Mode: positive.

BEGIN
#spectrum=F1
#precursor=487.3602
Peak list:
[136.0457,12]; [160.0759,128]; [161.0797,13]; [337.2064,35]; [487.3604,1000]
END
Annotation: Ion formula C25H52NaO7+; adduct and structure open. Another ion of the same compound would help confirm this. Retention 8.1 min.

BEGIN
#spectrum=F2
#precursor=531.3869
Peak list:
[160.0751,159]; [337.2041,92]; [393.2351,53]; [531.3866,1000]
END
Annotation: Ion formula C27H56NaO8+; adduct and structure open. Another ion of the same compound would help confirm this. Retention 8.2 min.

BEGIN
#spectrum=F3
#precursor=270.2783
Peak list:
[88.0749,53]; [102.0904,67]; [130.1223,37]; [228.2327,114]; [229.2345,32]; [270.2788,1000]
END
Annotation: Tentatively N-dodecylpentanamide, CCCCCCCCCCCCNC(=O)CCCC or a related isomer (C17H35NO, [M+H]+). Confidence 0.51. Retention 8.6 min.
Structure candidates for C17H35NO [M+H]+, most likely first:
- N-dodecylpentanamide, CCCCCCCCCCCCNC(=O)CCCC 0.27
- N-propyltetradecanamide, CCCCCCCCCCCCCC(=O)NCCC 0.03
- none of these 0.70
Fragment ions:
- 270.2788 precursor
- 228.2327 C14H30NO+ loss of C3H6
- 130.1223 C7H16NO+
- 102.0904 C5H12NO+
- 88.0749 C4H10NO+

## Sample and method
Source given for the study: food fermentation metagenome
MS platform: maXis
Preparation in this study: Standard ethanol extraction; C18 reversed-phase UHPLC, Bruker maXis Impact, positive polarity data-dependent LC-MS/MS.
This injection: extract: ethanol; method: maXis Impact, C18 RP-UHPLC, positive mode LC-MS/MS
Project: GFOP - Food - Plate4 fermented
